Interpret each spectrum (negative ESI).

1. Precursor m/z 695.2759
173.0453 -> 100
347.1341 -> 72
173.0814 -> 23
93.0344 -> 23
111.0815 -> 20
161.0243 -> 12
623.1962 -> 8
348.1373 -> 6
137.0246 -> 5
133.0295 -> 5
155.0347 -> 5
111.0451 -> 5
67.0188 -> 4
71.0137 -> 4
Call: The ion at 347.1341 would be the monomer if this is a proton-bound dimer. Small ions: 111.0815 C7H11O-, 93.0344 C6H5O-. CE 27.5.

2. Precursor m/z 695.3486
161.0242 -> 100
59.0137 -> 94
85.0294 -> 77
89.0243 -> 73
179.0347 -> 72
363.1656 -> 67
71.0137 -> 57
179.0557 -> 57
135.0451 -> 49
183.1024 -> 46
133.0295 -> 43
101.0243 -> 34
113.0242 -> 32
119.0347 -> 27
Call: Small ions: 113.0242 C5H5O3-, 101.0243 C4H5O3-, 89.0243 C3H5O3-, 85.0294 C4H5O2-, 71.0137 C3H3O2-, 59.0137 C2H3O2-. CE 27.5.

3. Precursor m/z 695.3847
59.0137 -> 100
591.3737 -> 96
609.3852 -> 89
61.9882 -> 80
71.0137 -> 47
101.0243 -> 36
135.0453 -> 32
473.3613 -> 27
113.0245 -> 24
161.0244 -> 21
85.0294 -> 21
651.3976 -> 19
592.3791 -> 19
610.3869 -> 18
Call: Tentative composition C33H59O15-. CE 27.5.
Peaks:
m/z 651.3976 C32H59O13- loss of CO2
m/z 609.3852 C30H57O12- loss of C3H2O3
m/z 161.0244 C9H5O3-
m/z 135.0453 C8H7O2-
m/z 113.0245 C5H5O3-
m/z 101.0243 C4H5O3-
m/z 85.0294 C4H5O2-
m/z 71.0137 C3H3O2-
m/z 59.0137 C2H3O2-

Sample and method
Organism listed for the study: Osmanthus fragrans
Instrument: Q Exactive
Title: Reference metabolome of Osmanthus fragrans, several tissues, redundant spectra removed
